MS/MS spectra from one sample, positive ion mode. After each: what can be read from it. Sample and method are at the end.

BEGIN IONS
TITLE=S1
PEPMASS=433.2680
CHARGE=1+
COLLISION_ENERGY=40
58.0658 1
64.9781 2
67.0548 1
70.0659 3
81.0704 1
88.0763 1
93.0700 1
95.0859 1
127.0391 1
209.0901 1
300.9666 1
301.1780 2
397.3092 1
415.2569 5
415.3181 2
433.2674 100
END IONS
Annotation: Small ions: 127.0391 C6H7O3+, 95.0859 C7H11+, 93.0700 C7H9+, 88.0763 C4H10NO+, 81.0704 C6H9+, 70.0659 C4H8N+, 67.0548 C5H7+, 58.0658 C3H8N+. Possible markers: 70.0659 (proline immonium). Formula: undetermined. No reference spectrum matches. RT 6.0 min.

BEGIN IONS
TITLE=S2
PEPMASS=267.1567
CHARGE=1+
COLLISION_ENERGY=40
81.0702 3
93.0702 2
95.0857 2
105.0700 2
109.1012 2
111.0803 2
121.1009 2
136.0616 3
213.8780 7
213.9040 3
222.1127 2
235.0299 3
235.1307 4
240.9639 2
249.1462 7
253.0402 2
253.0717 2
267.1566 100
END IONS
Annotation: Best ion formula, uncertain: C13H24NaO4+. This ion alone may not settle the call. RT 6.0 min.
Peaks: 81.0702 C6H9+ loss of C7H15NaO4; 93.0702 C7H9+ loss of C6H15NaO4; 95.0857 C7H11+ loss of C6H13NaO4; 105.0700 C8H9+ loss of C5H15NaO4; 109.1012 C8H13+ loss of C5H11NaO4; 111.0803 C7H11O+ loss of C6H13NaO3; 121.1009 C9H13+ loss of C4H11NaO4; 235.1307 C12H20NaO3+ loss of CH4O; 249.1462 C13H22NaO3+ loss of H2O; 267.1566 precursor

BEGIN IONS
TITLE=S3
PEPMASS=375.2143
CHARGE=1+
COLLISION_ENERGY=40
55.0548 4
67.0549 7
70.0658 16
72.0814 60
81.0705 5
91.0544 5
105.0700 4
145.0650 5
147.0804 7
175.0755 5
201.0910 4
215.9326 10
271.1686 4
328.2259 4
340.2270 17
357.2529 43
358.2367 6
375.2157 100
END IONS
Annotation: Small ions: 105.0700 C8H9+, 91.0544 C7H7+, 81.0705 C6H9+, 72.0814 C4H10N+, 70.0658 C4H8N+, 67.0549 C5H7+, 55.0548 C4H7+. Possible markers: 70.0658 (proline immonium). Formula: undetermined. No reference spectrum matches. The spectrum may be mixed. RT 6.0 min.

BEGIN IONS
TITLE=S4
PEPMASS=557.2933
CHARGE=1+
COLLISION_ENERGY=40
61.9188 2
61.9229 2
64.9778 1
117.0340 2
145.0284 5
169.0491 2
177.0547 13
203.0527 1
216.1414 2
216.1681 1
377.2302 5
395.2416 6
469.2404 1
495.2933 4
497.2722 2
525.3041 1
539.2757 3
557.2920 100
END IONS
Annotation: Ion C26H46NaO11+, likely [M+Na]+ of C26H46O11; structure open. RT 6.0 min.
Peaks: 117.0340 C8H5O+; 145.0284 C9H5O2+; 169.0491 C8H9O4+; 177.0547 C10H9O3+; 203.0527 C6H12NaO6+; 377.2302 C20H34NaO5+ loss of C6H12O6; 395.2416 C20H36NaO6+ loss of C6H10O5; 469.2404 C22H38NaO9+ loss of C4H8O2; 495.2933 C25H44NaO8+ loss of CH2O3; 497.2722 C24H42NaO9+ loss of C2H4O2; 557.2920 precursor

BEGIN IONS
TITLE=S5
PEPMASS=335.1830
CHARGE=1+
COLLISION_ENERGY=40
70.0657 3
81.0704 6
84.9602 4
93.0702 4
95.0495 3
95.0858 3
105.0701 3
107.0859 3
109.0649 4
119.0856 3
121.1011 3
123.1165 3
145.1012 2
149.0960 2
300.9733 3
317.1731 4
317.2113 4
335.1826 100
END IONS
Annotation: Losses from the precursor: H2O to 317.1731. Small ions: 145.1012 C11H13+, 123.1165 C9H15+, 121.1011 C9H13+, 119.0856 C9H11+, 109.0649 C7H9O+, 107.0859 C8H11+, 105.0701 C8H9+, 95.0858 C7H11+, 95.0495 C6H7O+, 93.0702 C7H9+, 81.0704 C6H9+, 70.0657 C4H8N+. Possible markers: 70.0657 (proline immonium). Formula: undetermined. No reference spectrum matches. RT 6.0 min.

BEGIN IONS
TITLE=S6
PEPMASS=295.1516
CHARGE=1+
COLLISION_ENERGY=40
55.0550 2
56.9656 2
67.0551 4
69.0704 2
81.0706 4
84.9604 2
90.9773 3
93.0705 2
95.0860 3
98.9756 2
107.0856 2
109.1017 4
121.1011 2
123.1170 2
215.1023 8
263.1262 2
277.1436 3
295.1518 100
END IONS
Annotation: Ion formula C14H24NaO5+; adduct and structure open. This ion alone may not settle the call. RT 6.0 min.
Peaks: 55.0550 C4H7+; 67.0551 C5H7+; 69.0704 C5H9+; 81.0706 C6H9+; 93.0705 C7H9+; 95.0860 C7H11+; 107.0856 C8H11+ loss of C6H13NaO5; 109.1017 C8H13+ loss of C6H11NaO5; 121.1011 C9H13+ loss of C5H11NaO5; 123.1170 C9H15+ loss of C5H9NaO5; 263.1262 C13H20NaO4+ loss of CH4O; 295.1518 precursor

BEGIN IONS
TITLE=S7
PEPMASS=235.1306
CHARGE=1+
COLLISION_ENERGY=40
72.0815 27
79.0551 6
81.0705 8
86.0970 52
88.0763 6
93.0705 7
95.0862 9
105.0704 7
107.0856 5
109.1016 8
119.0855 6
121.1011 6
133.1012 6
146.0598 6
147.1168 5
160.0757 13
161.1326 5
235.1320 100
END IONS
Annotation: Small ions: 121.1011 C9H13+, 109.1016 C8H13+, 107.0856 C8H11+, 95.0862 C7H11+, 93.0705 C7H9+, 88.0763 C4H10NO+, 86.0970 C5H12N+, 81.0705 C6H9+, 79.0551 C6H7+, 72.0815 C4H10N+. Possible markers: 86.0970 (leucine or isoleucine immonium). Formula: undetermined. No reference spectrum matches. RT 6.0 min.

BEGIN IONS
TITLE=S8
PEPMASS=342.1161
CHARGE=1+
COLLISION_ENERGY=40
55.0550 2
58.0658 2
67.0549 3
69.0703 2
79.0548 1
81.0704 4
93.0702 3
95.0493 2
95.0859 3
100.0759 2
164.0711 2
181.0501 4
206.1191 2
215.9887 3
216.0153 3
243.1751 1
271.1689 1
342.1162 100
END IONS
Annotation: Ion C13H21NNaO8+, likely [M+Na]+ of C13H21NO8; structure open. This ion alone may not settle the call. RT 6.0 min.
Peaks: 55.0550 C4H7+; 58.0658 C3H8N+; 67.0549 C5H7+; 69.0703 C5H9+; 79.0548 C6H7+; 81.0704 C6H9+; 93.0702 C7H9+; 95.0493 C6H7O+; 95.0859 C7H11+; 100.0759 C5H10NO+; 164.0711 C9H10NO2+ loss of C4H11NaO6; 181.0501 C9H9O4+ loss of C4H12NNaO4; 206.1191 C12H16NO2+ loss of CH5NaO6; 216.0153 C7H6NO7+ loss of C6H15NaO; 342.1162 precursor

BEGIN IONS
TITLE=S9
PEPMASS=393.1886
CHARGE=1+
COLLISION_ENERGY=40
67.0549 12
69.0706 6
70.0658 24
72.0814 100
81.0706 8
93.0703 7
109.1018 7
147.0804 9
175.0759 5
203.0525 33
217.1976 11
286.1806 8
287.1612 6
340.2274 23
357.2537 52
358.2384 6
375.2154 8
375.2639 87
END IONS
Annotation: Small ions: 109.1018 C8H13+, 93.0703 C7H9+, 81.0706 C6H9+, 72.0814 C4H10N+, 70.0658 C4H8N+, 69.0706 C5H9+, 67.0549 C5H7+. Possible markers: 70.0658 (proline immonium). Formula: undetermined. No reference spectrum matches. The spectrum may be mixed. RT 6.0 min.

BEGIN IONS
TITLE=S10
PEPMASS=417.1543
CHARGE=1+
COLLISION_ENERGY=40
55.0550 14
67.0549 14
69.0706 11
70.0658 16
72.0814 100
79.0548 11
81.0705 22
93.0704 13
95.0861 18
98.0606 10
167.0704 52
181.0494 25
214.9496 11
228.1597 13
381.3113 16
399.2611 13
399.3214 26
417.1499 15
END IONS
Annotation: Small ions: 98.0606 C5H8NO+, 95.0861 C7H11+, 93.0704 C7H9+, 81.0705 C6H9+, 79.0548 C6H7+, 72.0814 C4H10N+, 70.0658 C4H8N+, 69.0706 C5H9+, 67.0549 C5H7+, 55.0550 C4H7+. Possible markers: 70.0658 (proline immonium). Formula: undetermined. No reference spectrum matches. The spectrum may be mixed. RT 6.0 min.

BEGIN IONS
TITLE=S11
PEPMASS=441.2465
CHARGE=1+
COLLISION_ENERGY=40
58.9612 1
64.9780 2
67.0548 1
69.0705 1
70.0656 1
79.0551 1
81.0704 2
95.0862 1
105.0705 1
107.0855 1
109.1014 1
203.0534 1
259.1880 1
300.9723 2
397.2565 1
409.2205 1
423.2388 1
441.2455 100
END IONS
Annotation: Losses from the precursor: CH4O to 409.2205, CO2 to 397.2565. Small ions: 109.1014 C8H13+, 107.0855 C8H11+, 105.0705 C8H9+, 95.0862 C7H11+, 81.0704 C6H9+, 79.0551 C6H7+, 70.0656 C4H8N+, 69.0705 C5H9+, 67.0548 C5H7+. Possible markers: 70.0656 (proline immonium). Formula: undetermined. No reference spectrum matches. RT 6.0 min.

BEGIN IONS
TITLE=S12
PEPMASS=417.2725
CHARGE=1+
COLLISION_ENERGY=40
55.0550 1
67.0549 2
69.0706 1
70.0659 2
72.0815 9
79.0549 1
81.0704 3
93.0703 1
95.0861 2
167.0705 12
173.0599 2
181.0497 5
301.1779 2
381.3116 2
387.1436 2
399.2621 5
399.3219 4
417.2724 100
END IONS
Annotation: Ion C22H38N2NaO4+, likely [M+Na]+ of C22H38N2O4; structure open. This ion alone may not settle the call. RT 6.0 min.
Peaks: 55.0550 C4H7+; 67.0549 C5H7+; 69.0706 C5H9+; 70.0659 C4H8N+; 72.0815 C4H10N+; 79.0549 C6H7+; 81.0704 C6H9+; 93.0703 C7H9+; 95.0861 C7H11+; 167.0705 C9H11O3+; 173.0599 C11H9O2+; 181.0497 C9H9O4+; 301.1779 C17H26NaO3+ loss of C5H12N2O; 399.2621 C22H36N2NaO3+ loss of H2O; 417.2724 precursor

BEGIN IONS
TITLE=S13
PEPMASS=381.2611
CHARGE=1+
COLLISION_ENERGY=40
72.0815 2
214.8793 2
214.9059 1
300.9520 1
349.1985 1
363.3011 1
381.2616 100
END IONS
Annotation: Best ion formula, uncertain: C20H38NaO5+. A better scan would help confirm this. RT 6.0 min.

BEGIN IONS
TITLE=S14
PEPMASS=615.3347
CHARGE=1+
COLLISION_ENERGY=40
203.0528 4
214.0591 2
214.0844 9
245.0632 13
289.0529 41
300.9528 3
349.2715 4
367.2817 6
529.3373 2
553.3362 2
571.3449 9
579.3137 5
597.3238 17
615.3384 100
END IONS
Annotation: Ion C29H52NaO12+, likely [M+Na]+ of C29H52O12; structure open. RT 6.0 min.
Peaks: 203.0528 C6H12NaO6+; 214.0844 C10H14O5+•; 245.0632 C8H14NaO7+; 289.0529 C9H14NaO9+; 349.2715 C20H38NaO3+; 367.2817 C20H40NaO4+; 529.3373 C26H50NaO9+ loss of C3H2O3; 553.3362 C28H50NaO9+ loss of CH2O3; 571.3449 C28H52NaO10+ loss of CO2; 597.3238 C29H50NaO11+ loss of H2O; 615.3384 precursor

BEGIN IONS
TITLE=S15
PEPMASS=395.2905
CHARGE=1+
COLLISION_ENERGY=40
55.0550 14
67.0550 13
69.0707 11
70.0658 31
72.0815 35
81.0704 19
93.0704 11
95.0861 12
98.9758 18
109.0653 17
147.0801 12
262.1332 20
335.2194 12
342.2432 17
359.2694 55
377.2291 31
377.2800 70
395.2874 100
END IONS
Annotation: Ion C22H39N2O4+, likely [M+H]+ of C22H38N2O4; structure open. The spectrum may be mixed. RT 6.0 min.
Peaks: 55.0550 C4H7+; 67.0550 C5H7+; 69.0707 C5H9+; 70.0658 C4H8N+; 72.0815 C4H10N+; 81.0704 C6H9+; 93.0704 C7H9+; 95.0861 C7H11+; 109.0653 C7H9O+; 147.0801 C10H11O+; 342.2432 C22H32NO2+ loss of 2 H2O + NH3; 359.2694 C22H35N2O2+ loss of 2 H2O; 377.2800 C22H37N2O3+ loss of H2O; 395.2874 precursor

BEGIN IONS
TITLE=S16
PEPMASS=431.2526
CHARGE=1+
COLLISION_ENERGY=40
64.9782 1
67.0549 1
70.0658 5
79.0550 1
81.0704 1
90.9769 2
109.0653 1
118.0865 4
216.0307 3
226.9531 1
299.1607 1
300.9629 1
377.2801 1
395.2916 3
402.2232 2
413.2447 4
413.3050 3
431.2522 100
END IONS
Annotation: Best ion formula, uncertain: C22H36N2NaO5+. This ion alone may not settle the call. The spectrum may be mixed. RT 6.0 min.
Peaks: 67.0549 C5H7+; 70.0658 C4H8N+; 79.0550 C6H7+; 81.0704 C6H9+; 109.0653 C7H9O+; 118.0865 C5H12NO2+; 299.1607 C14H23N2O5+ loss of C8H13Na; 431.2522 precursor

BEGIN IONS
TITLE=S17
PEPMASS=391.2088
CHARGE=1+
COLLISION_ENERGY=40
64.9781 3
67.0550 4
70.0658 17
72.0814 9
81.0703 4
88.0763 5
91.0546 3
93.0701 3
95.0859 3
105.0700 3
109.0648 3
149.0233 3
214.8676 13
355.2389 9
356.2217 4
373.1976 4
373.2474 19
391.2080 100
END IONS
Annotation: Small ions: 105.0700 C8H9+, 95.0859 C7H11+, 93.0701 C7H9+, 91.0546 C7H7+, 88.0763 C4H10NO+, 81.0703 C6H9+, 72.0814 C4H10N+, 70.0658 C4H8N+, 67.0550 C5H7+. Possible markers: 91.0546 (benzyl or tropylium), 70.0658 (proline immonium). Formula: undetermined. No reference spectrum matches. The spectrum may be mixed. RT 6.0 min.

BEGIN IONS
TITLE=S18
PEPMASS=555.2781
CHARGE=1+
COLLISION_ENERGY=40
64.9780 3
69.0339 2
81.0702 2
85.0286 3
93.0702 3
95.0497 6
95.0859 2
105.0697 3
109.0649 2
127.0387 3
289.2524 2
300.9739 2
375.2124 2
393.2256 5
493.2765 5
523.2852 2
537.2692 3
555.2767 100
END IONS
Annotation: Losses from the precursor: H2O to 537.2692, C6H10O5 to 393.2256. Small ions: 105.0697 C8H9+, 95.0859 C7H11+, 95.0497 C6H7O+, 93.0702 C7H9+, 85.0286 C4H5O2+, 81.0702 C6H9+, 69.0339 C4H5O+. Formula candidates: C23H43N2O13+, score 0.11. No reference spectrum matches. RT 5.9 min.

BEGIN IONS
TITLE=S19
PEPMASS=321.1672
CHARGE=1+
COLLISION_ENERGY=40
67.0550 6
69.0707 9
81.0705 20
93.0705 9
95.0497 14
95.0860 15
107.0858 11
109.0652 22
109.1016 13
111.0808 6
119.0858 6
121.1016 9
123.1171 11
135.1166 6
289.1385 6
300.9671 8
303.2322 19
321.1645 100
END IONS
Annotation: Small ions: 135.1166 C10H15+, 123.1171 C9H15+, 121.1016 C9H13+, 119.0858 C9H11+, 111.0808 C7H11O+, 109.1016 C8H13+, 109.0652 C7H9O+, 107.0858 C8H11+, 95.0860 C7H11+, 95.0497 C6H7O+, 93.0705 C7H9+, 81.0705 C6H9+, 69.0707 C5H9+, 67.0550 C5H7+. Formula: undetermined. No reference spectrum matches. The spectrum may be mixed. RT 5.9 min.

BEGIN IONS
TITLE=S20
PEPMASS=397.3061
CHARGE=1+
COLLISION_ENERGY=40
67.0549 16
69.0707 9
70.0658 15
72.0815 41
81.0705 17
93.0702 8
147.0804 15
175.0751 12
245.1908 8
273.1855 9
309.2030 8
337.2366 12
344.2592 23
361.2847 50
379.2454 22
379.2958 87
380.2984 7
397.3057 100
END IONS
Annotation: Ion C22H41N2O4+, likely [M+H]+ of C22H40N2O4; structure open. The spectrum may be mixed. RT 6.0 min.
Chance of each structure for C22H40N2O4 [M+H]+: CCCCCC(O)C=CC1C(O)CC(=O)C1CCCCC(=O)NCCCCN (in silico) (0.13); something else (0.87)
Peaks: 67.0549 C5H7+; 69.0707 C5H9+; 70.0658 C4H8N+; 72.0815 C4H10N+; 81.0705 C6H9+; 93.0702 C7H9+; 147.0804 C10H11O+; 175.0751 C11H11O2+; 344.2592 C22H34NO2+ loss of 2 H2O + NH3; 361.2847 C22H37N2O2+ loss of 2 H2O; 379.2958 C22H39N2O3+ loss of H2O; 397.3057 precursor

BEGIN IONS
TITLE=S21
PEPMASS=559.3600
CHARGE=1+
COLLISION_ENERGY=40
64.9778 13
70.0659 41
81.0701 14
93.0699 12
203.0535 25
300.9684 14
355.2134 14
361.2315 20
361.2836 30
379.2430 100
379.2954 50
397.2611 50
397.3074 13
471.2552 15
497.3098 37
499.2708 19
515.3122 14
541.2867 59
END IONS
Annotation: Small ions: 93.0699 C7H9+, 81.0701 C6H9+, 70.0659 C4H8N+. Possible markers: 70.0659 (proline immonium). Formula: undetermined. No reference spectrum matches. The spectrum may be mixed. RT 6.0 min.

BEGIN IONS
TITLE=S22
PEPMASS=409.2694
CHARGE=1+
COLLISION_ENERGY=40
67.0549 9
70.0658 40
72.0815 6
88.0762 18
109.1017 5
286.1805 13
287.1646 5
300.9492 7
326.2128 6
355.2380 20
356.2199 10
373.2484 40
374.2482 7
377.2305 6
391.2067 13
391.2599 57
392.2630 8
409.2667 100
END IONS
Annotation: Losses from the precursor: H2O to 391.2599, 2 H2O to 373.2484, 3 H2O to 355.2380. Formula candidates: C22H37N2O5+, score 0.96. Top candidate: [M+H]+ of C22H36N2O5. Assuming C22H37N2O5+: fragments: 391.2599 C22H35N2O4+, 373.2484 C22H33N2O3+, 355.2380 C22H31N2O2+, 326.2128 C21H28NO2+, 109.1017 C8H13+, 88.0762 C4H10NO+, 72.0815 C4H10N+, 70.0658 C4H8N+, 67.0549 C5H7+. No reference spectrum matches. The spectrum may be mixed. RT 6.0 min.

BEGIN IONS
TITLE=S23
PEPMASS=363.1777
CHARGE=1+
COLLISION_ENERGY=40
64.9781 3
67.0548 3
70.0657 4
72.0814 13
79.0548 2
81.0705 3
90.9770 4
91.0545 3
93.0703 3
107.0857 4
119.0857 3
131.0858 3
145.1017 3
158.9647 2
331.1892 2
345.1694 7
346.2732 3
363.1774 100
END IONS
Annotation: Small ions: 145.1017 C11H13+, 131.0858 C10H11+, 119.0857 C9H11+, 107.0857 C8H11+, 93.0703 C7H9+, 91.0545 C7H7+, 81.0705 C6H9+, 79.0548 C6H7+, 72.0814 C4H10N+, 70.0657 C4H8N+, 67.0548 C5H7+. Possible markers: 91.0545 (benzyl or tropylium), 70.0657 (proline immonium). Formula: undetermined. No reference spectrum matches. RT 6.0 min.

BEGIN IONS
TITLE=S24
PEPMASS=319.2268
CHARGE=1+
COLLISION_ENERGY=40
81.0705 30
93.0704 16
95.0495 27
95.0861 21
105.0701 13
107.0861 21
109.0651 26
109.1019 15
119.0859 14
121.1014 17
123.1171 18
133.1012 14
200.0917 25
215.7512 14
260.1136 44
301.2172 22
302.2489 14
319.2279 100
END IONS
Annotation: Ion formula C20H31O3+; adduct and structure open. The spectrum may be mixed. RT 6.0 min.
Peaks: 81.0705 C6H9+; 93.0704 C7H9+; 95.0495 C6H7O+; 95.0861 C7H11+; 105.0701 C8H9+; 107.0861 C8H11+; 109.0651 C7H9O+; 109.1019 C8H13+; 119.0859 C9H11+; 121.1014 C9H13+ loss of C11H18O3; 123.1171 C9H15+ loss of C11H16O3; 133.1012 C10H13+ loss of C10H18O3; 301.2172 C20H29O2+ loss of H2O; 319.2279 precursor

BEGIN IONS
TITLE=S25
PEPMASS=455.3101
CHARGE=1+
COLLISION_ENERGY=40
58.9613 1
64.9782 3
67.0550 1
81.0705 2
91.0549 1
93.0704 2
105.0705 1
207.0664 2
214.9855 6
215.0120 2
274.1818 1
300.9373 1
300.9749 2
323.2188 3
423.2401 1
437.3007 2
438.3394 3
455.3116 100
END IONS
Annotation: Losses from the precursor: H2O to 437.3007. Small ions: 105.0705 C8H9+, 93.0704 C7H9+, 91.0549 C7H7+, 81.0705 C6H9+, 67.0550 C5H7+. Possible markers: 91.0549 (benzyl or tropylium). Formula: undetermined. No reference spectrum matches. RT 6.0 min.

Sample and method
Species: Triticum aestivum
Acquired on: Thermo Q Exactive HF-X Orbitrap
Extract: 80% methanol
Material: grain
Strain: Zhoumai 22
Method: positive polarity, C18
Sample: chromatography: Reversed phase; Thermo Hypersil GOLD C18 (100 x 2.1mm, 1.9um); sample source: wheat grains
Dataset: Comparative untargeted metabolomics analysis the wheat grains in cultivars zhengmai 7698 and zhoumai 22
